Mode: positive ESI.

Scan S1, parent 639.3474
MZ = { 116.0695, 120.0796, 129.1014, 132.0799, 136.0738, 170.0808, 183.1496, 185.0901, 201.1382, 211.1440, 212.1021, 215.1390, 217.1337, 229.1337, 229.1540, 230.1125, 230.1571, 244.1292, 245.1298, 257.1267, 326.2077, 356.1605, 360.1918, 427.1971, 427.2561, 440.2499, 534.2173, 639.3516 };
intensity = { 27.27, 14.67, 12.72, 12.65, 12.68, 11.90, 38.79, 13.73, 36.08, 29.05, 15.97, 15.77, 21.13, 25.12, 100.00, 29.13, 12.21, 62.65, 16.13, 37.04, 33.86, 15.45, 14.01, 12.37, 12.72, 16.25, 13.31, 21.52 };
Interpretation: C33H47N6O7+; most likely C33H46N6O7 as [M+H]+. No structure assigned. A better scan would help confirm this. Estimated probability 0.72. tR 5.6 min.
Fragment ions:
639.3516: C33H47N6O7+ precursor
427.1971: C22H27N4O5+
257.1267: C15H17N2O2+
230.1125: C9H16N3O4+
229.1337: C14H17N2O+
217.1337: C13H17N2O+
212.1021: C9H14N3O3+
201.1382: C13H17N2+
185.0901: C8H13N2O3+
170.0808: C8H12NO3+
136.0738: C8H10NO+
132.0799: C9H10N+
129.1014: C6H13N2O+
120.0796: C8H10N+
116.0695: C5H10NO2+

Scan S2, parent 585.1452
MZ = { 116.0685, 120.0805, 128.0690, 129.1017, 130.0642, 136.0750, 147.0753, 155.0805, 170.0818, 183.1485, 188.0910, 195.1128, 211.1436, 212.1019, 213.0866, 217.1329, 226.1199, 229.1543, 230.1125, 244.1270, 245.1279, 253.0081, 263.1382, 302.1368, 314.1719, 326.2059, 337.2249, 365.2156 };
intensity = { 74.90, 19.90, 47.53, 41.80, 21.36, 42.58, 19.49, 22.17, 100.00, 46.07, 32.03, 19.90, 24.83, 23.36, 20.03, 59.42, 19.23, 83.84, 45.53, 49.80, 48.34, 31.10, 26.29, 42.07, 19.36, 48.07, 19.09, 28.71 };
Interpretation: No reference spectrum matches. No formula scored well. Fragments with one fitting formula: 116.0685 C5H10NO2+. tR 5.8 min.

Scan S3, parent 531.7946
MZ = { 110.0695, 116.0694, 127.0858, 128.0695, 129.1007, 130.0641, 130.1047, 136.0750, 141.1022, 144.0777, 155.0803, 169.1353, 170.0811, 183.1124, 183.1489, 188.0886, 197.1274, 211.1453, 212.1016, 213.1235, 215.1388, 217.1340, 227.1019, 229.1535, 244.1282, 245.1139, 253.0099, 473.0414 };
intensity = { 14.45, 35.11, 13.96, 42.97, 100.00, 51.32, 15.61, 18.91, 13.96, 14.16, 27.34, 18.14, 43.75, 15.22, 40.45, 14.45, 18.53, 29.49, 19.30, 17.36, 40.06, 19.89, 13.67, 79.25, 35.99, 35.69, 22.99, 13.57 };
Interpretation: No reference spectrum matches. No formula scored well. Fragments with one fitting formula: 116.0694 C5H10NO2+. tR 5.9 min.

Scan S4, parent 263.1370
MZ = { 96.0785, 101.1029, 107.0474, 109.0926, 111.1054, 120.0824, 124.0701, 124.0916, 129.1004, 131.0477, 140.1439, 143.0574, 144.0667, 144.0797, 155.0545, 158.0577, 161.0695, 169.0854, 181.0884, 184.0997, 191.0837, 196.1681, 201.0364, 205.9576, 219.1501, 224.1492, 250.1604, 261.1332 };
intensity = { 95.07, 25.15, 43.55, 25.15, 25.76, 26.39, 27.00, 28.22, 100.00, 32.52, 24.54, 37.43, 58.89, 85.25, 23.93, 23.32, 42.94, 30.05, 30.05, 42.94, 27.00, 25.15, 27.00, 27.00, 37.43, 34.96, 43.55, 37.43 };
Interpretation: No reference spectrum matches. Formula candidates: C14H19N2O3+, score 0.34. Fragments with one fitting formula: 140.1439 C9H18N+. tR 6.0 min.

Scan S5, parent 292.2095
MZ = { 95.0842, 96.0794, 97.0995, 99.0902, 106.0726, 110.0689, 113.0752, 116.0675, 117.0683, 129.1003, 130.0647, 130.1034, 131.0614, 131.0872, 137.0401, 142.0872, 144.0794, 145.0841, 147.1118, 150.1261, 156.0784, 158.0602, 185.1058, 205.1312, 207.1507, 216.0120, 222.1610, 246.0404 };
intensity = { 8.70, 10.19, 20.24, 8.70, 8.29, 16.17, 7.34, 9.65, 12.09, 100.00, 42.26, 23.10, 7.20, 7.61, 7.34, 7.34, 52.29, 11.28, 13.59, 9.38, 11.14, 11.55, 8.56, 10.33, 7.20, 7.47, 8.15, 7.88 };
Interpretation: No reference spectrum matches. No formula scored well. Fragments with one fitting formula: 99.0902 C5H11N2+, 97.0995 C7H13+. tR 6.1 min.

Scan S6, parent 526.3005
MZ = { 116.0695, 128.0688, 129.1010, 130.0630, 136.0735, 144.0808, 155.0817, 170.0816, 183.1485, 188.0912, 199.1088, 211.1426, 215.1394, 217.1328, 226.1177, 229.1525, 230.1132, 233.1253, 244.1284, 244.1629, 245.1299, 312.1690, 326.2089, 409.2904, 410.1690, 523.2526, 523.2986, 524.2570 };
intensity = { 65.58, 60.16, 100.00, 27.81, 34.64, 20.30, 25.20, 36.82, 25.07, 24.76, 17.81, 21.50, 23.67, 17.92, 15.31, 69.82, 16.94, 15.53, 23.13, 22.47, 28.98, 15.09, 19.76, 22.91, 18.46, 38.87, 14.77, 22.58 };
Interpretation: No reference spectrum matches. No formula scored well. Fragments with one fitting formula: 116.0695 C5H10NO2+. tR 6.2 min.

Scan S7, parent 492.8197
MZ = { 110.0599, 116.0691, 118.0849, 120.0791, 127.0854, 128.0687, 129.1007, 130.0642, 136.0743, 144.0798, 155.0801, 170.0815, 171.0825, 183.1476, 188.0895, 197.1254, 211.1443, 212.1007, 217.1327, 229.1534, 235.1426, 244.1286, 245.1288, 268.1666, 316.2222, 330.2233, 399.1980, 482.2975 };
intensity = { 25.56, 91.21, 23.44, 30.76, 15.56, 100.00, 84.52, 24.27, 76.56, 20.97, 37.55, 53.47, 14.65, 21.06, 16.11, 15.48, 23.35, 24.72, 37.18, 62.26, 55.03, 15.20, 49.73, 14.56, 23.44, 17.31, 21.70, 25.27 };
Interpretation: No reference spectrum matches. No formula scored well. Fragments with one fitting formula: 118.0849 C5H12NO2+, 116.0691 C5H10NO2+. tR 6.2 min.

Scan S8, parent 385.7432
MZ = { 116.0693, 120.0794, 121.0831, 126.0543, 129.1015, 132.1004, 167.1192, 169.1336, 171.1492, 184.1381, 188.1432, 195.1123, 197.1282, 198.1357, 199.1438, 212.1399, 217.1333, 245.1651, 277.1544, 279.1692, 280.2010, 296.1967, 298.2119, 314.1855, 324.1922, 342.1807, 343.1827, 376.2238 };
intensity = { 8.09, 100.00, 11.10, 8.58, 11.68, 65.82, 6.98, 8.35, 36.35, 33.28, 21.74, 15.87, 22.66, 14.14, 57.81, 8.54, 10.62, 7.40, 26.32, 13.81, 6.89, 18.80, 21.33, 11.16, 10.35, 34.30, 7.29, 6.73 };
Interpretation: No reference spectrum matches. No formula scored well. Fragments with one fitting formula: 169.1336 C9H17N2O+, 116.0693 C5H10NO2+. tR 6.4 min.

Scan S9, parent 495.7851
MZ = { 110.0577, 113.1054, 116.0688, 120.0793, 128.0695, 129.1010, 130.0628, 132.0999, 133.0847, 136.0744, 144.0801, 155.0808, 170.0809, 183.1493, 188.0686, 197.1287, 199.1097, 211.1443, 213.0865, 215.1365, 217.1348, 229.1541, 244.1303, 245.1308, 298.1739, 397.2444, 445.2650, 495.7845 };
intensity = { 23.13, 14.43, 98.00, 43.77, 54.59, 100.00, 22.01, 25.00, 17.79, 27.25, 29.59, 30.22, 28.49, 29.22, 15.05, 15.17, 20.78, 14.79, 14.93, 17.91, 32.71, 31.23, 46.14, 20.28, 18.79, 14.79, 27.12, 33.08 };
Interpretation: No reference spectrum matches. No formula scored well. Fragments with one fitting formula: 116.0688 C5H10NO2+, 113.1054 C6H13N2+. tR 6.6 min.

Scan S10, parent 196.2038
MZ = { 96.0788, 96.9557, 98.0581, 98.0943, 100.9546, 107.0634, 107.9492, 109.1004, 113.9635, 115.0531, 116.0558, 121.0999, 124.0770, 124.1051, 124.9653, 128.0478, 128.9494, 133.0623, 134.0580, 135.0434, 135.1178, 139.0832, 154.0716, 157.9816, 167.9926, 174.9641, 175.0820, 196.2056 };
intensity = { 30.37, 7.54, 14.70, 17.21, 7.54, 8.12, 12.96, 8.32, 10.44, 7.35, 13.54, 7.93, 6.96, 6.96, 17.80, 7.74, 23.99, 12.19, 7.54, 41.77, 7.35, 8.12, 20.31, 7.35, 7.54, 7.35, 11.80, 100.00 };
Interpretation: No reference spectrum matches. No formula scored well. Fragments with one fitting formula: 98.0943 C6H12N+. tR 6.8 min.

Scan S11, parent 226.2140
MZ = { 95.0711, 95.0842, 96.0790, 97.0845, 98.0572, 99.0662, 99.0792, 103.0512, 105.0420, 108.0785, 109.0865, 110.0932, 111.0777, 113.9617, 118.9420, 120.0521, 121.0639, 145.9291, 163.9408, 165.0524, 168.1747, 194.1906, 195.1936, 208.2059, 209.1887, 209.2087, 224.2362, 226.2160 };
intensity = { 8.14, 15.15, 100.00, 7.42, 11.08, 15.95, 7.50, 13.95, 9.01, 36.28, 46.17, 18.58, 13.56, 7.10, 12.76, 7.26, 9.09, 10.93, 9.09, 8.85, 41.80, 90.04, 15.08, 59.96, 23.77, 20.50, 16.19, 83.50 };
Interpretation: C14H28NO+; most likely C14H27NO as [M+H]+. No structure assigned. Estimated probability 0.75. tR 7.0 min.
Fragment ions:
226.2160: C14H28NO+ precursor
209.1887: C14H25O+ (loss of NH3)
208.2059: C14H26N+ (loss of H2O)
194.1906: C13H24N+ (loss of CH4O)
168.1747: C11H22N+ (loss of C3H6O)
111.0777: C7H11O+
108.0785: C7H10N+
99.0792: C6H11O+
96.0790: C6H10N+
95.0842: C7H11+

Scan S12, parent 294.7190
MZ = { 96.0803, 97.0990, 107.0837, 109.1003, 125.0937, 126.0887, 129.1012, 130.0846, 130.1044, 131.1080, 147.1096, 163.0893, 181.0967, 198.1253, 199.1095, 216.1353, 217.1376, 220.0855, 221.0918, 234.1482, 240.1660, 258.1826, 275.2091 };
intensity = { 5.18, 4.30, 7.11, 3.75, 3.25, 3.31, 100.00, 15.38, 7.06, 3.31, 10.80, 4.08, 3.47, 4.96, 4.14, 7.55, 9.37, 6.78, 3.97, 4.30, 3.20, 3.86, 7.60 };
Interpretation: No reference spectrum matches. No formula scored well. tR 7.1 min.

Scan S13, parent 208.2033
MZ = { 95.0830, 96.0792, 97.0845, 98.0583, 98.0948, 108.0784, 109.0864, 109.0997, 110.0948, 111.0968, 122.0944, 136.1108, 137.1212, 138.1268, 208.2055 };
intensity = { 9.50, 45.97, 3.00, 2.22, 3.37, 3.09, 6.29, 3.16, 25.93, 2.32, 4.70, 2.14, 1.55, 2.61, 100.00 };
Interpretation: C14H26N+; most likely C14H25N as [M+H]+. No structure assigned. A better scan would help confirm this. Estimated probability 0.80. tR 7.3 min.
Fragment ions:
208.2055: C14H26N+ precursor
138.1268: C9H16N+ (loss of C5H10)
136.1108: C9H14N+ (loss of C5H12)
122.0944: C8H12N+ (loss of C6H14)
110.0948: C7H12N+ (loss of C7H14)
109.0997: C8H13+ (loss of C6H13N)
108.0784: C7H10N+
98.0948: C6H12N+
96.0792: C6H10N+
95.0830: C7H11+
Chance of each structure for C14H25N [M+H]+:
Koreenceine A, CCCCCCCC=CC1=NCCCC1 35%
not listed 65%

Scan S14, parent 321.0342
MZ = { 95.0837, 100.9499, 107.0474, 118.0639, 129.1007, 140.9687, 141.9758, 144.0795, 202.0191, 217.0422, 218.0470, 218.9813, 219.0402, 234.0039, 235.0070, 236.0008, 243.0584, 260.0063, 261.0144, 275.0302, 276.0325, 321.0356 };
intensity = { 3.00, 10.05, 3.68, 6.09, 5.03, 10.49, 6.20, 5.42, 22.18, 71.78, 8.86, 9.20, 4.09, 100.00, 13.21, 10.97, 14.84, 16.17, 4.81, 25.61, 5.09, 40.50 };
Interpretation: C14H13N2O3S2+; most likely C14H12N2O3S2 as [M+H]+. No structure assigned. Estimated probability 0.79. tR 7.3 min.
Fragment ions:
321.0356: C14H13N2O3S2+ precursor
275.0302: C13H11N2OS2+ (loss of CH2O2)
261.0144: C12H9N2OS2+ (loss of C2H4O2)
243.0584: C13H11N2OS+ (loss of CH2O2S)
234.0039: C11H8NOS2+ (loss of C3H5NO2)
144.0795: C10H10N+
141.9758: C5H4NS2+
118.0639: C8H8N+
100.9499: C3HS2+
Chance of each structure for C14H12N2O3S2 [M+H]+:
COc1ccccc1-c1nc(C2=NC(C(=O)O)CS2)cs1 (in silico) 13%
not listed 87%

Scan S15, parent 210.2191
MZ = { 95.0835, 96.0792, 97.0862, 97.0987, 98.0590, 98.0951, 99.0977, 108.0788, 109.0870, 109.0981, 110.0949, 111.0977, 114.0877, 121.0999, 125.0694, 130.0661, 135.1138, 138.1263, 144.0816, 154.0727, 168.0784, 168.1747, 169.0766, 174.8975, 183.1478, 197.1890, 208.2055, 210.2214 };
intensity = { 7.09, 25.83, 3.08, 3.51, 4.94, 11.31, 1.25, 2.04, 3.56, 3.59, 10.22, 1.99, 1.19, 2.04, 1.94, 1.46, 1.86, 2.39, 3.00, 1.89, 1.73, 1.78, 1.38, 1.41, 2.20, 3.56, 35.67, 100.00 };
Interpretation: C14H28N+; most likely C14H27N as [M+H]+. No structure assigned. A better scan would help confirm this. Estimated probability 0.77. tR 7.4 min.
Fragment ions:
210.2214: C14H28N+ precursor
168.1747: C11H22N+ (loss of C3H6)
138.1263: C9H16N+ (loss of C5H12)
110.0949: C7H12N+
98.0951: C6H12N+
97.0987: C7H13+
96.0792: C6H10N+
95.0835: C7H11+
Chance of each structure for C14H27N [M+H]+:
Koreenceine B, CCCCCCCCCC1=NCCCC1 33%
not listed 67%

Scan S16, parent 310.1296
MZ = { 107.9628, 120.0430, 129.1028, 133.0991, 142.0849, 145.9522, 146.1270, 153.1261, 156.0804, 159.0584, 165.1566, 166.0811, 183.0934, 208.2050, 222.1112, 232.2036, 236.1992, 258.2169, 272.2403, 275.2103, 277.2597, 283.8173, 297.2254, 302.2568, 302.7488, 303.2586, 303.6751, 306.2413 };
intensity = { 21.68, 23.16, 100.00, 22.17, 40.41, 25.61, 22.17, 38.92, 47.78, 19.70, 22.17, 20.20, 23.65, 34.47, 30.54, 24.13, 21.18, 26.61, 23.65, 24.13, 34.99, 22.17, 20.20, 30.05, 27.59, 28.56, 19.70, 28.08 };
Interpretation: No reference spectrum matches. Formula candidates: C15H21ClN3O2+, score 0.20. Fragments with one fitting formula: 146.1270 C6H16N3O+, 129.1028 C6H13N2O+. tR 7.5 min.

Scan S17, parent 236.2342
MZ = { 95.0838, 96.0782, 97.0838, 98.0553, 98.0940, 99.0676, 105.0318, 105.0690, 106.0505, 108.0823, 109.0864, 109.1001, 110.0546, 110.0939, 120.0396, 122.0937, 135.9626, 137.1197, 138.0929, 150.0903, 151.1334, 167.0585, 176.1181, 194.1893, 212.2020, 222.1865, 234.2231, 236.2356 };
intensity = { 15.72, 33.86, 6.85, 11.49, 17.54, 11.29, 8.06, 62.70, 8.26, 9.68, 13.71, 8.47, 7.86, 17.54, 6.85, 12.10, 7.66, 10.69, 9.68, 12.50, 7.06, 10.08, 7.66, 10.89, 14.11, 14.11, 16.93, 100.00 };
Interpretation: Ion formula probably C16H30N+. A better scan would help confirm this. Estimated probability 0.69. tR 8.0 min.
Fragment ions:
236.2356: C16H30N+ precursor
194.1893: C13H24N+ (loss of C3H6)
122.0937: C8H12N+
110.0939: C7H12N+
109.1001: C8H13+
105.0690: C8H9+
98.0940: C6H12N+
96.0782: C6H10N+
95.0838: C7H11+

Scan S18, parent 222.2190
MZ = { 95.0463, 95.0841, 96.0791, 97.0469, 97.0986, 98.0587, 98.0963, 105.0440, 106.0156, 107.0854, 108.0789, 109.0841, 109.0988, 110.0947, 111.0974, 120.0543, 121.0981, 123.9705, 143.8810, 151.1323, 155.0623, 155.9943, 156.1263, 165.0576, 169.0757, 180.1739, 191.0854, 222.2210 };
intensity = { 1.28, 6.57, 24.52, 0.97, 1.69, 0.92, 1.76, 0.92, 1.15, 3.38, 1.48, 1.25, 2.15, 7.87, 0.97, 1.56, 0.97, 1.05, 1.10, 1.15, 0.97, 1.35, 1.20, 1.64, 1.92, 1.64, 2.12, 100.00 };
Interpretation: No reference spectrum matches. Formula candidates: C15H28N+, score 0.47. Fragments with one fitting formula: 107.0854 C8H11+, 98.0963 C6H12N+, 97.0986 C7H13+. tR 8.0 min.

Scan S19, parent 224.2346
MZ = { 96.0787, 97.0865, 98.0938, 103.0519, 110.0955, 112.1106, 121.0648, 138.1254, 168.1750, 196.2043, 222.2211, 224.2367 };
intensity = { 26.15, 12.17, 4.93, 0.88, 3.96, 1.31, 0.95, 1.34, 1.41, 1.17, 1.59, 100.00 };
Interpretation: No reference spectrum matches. Formula candidates: C15H30N+, score 0.60. Assuming C15H30N+: assigned ions: 196.2043 C13H26N+, 168.1750 C11H22N+, 138.1254 C9H16N+, 112.1106 C7H14N+, 110.0955 C7H12N+, 98.0938 C6H12N+, 96.0787 C6H10N+. tR 8.4 min.

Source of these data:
Species: Xenorhabdus
Mass spectrometer: impact
Preparation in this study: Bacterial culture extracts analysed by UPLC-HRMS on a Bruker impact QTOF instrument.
Title: Xenorhabdus Photorhabdus GoetheUni
Tags: Xenorhabdus, Photorhabus
